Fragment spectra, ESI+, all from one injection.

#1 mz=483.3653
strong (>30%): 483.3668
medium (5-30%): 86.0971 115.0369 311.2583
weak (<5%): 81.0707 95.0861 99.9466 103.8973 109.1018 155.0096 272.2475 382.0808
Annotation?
Fragments with one fitting formula: 109.1018 C8H13+, 95.0861 C7H11+, 86.0971 C5H12N+. Possible markers: 86.0971 (leucine or isoleucine immonium). tR 7.2 min.

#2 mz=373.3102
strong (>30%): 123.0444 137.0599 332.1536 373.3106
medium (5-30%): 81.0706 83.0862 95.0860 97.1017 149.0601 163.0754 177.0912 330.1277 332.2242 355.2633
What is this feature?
Fragments: 163.0754 C10H11O2+, 149.0601 C9H9O2+, 137.0599 C8H9O2+, 123.0444 C7H7O2+, 97.1017 C7H13+, 83.0862 C6H11+. Ion formula probably C25H41O2+. tR 7.1 min.
Possible structures for C25H40O2 [M+H]+ (probability): 5-(10,13-Nonadecadienyl)-1,3-benzenediol, CCCCCC=CCC=CCCCCCCCCCc1cc(O)cc(O)c1, p=0.21; CCCCCCCCC=CCCCCCCCCCC1=CC(=O)C=CC1=O (in silico), p=0.03; 2-nonadeca-1,3-dienylbenzene-1,3-diol, CCCCCCCCCCCCCCCC=CC=Cc1c(O)cccc1O, p=0.03; something else, p=0.73

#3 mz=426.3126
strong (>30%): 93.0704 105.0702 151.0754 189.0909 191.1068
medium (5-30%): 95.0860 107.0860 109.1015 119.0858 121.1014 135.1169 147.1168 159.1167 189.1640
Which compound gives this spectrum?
Fragments with one fitting formula: 147.1168 C11H15+, 135.1169 C10H15+, 119.0858 C9H11+, 109.1015 C8H13+, 107.0860 C8H11+, 105.0702 C8H9+, 95.0860 C7H11+, 93.0704 C7H9+. Ranked ion formulas (unconfirmed): C26H40N3O2+, score 0.45. tR 7.4 min.

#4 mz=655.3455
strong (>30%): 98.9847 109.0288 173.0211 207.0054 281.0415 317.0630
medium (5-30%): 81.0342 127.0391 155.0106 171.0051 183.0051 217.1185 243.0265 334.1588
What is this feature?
Assigned ions: 207.0054 C6H8O6P+, 98.9847 H4O4P+. Tentatively the lipid PI 21:1 (C30H55O13P, [M+H]+). tR 7.5 min.

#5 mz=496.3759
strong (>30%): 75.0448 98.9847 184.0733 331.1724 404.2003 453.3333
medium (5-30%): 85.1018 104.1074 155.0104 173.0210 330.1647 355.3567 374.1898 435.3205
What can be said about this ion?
The ion is C25H55NO6P+. tR 7.0 min.

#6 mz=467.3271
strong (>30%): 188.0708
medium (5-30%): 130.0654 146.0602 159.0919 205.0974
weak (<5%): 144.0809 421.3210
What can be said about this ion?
Assigned ions: 205.0974 C11H13N2O2+, 188.0708 C11H10NO2+, 159.0919 C10H11N2+. Tentatively the lipid FA 18:2 amide of tryptophan (C29H42N2O3, [M+H]+). tR 7.3 min.

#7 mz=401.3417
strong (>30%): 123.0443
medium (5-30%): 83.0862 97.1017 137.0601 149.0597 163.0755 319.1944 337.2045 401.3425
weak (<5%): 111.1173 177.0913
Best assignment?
Fragment formulas: 163.0755 C10H11O2+, 137.0601 C8H9O2+, 123.0443 C7H7O2+, 97.1017 C7H13+. Ion formula probably C27H45O2+. tR 7.6 min.

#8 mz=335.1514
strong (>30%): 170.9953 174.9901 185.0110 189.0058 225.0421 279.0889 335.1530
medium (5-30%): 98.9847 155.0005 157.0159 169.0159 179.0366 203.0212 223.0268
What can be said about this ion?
Probably not a sample metabolite as such: nickel adduct ion, NiC16H27N3O+. tR 7.2 min.

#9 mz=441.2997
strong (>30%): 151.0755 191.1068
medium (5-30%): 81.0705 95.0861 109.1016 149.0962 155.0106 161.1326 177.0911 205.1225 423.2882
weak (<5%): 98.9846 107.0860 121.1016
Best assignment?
Peaks explained: 205.1225 C13H17O2+, 191.1068 C12H15O2+, 161.1326 C12H17+, 151.0755 C9H11O2+. Tentatively 13'-carboxy-gamma-tocotrienol, CC(=CCCC(C)=CCCC1(C)CCc2cc(O)c(C)c(C)c2O1)CCC=C(C)C(=O)O or a related isomer (C28H40O4, [M+H]+). Class: Prenol lipids. tR 7.2 min.
Possible structures for C28H40O4 [M+H]+ (probability): 13'-carboxy-gamma-tocotrienol, CC(=CCCC(C)=CCCC1(C)CCc2cc(O)c(C)c(C)c2O1)CCC=C(C)C(=O)O, p=0.41; CC(=CCCC(C)=CCCC1(C)CCc2c(C)c(O)cc(C)c2O1)CCC=C(C)C(=O)O, p=0.05; something else, p=0.54

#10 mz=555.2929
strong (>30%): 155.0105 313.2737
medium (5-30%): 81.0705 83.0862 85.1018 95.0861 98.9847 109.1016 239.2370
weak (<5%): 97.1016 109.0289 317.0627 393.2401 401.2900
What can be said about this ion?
Main product ions: 313.2737 C19H37O3+, 155.0105 C3H8O5P+, 98.9847 H4O4P+, 95.0861 C7H11+. Probably LPI 16:0, C25H49O12P, as [M+H-H2O]+. tR 7.2 min.

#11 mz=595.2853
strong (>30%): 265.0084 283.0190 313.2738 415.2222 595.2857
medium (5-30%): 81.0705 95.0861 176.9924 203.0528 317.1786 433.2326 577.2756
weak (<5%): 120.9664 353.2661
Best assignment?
Losses from the precursor: C6H10O5 to 433.2326, C6H12O6 to 415.2222. Fragments: 415.2222 C19H37NaO6P+, 313.2738 C19H37O3+, 283.0190 C6H13NaO9P+, 265.0084 C6H11NaO8P+, 203.0528 C6H12NaO6+, 176.9924 C3H7NaO5P+. Probably LPI 16:0, C25H49O12P, as [M+Na]+. tR 7.2 min.

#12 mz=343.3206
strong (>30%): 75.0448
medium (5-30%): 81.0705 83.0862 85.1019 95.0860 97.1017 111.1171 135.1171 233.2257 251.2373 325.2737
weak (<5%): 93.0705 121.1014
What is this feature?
Fragments: 135.1171 C10H15+, 111.1171 C8H15+, 97.1017 C7H13+, 83.0862 C6H11+, 81.0705 C6H9+, 75.0448 C3H7O2+. Probably MG O-18:1, C21H42O3, as [M+H]+. tR 7.1 min.

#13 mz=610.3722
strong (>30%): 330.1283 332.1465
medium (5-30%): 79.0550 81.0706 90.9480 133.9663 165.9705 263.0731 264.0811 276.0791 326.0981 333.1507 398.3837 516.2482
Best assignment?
Fragments with one fitting formula: 81.0706 C6H9+, 79.0550 C6H7+. tR 7.2 min.

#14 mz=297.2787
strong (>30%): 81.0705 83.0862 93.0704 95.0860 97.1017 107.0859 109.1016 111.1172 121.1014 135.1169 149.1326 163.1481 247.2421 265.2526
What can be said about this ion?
Losses from the precursor: CH4O to 265.2526. Peaks explained: 265.2526 C18H33O+, 247.2421 C18H31+, 135.1169 C10H15+. Likely formula C19H36O2 ([M+H]+, ion C19H37O2+). tR 7.5 min.

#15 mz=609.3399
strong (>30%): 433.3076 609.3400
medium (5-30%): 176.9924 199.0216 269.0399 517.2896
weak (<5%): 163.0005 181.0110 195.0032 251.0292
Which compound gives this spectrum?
Main product ions: 433.3076 C28H42NaO2+, 199.0216 C6H8NaO6+. Likely formula C34H50O8 ([M+Na]+, ion C34H50NaO8+). tR 7.3 min.

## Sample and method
Organism: Mus musculus
Instrument: Q Exactive
Sample metadata: time: day 0; extract: methanol-water (4:1); material: feces; method: C18 reverse phase, ESI positive, Q Exactive, microflow; treatment: iron-supplemented diet (0.6% Fe); health: healthy
Project: 09182020 Mouse diet study microflow
Tags: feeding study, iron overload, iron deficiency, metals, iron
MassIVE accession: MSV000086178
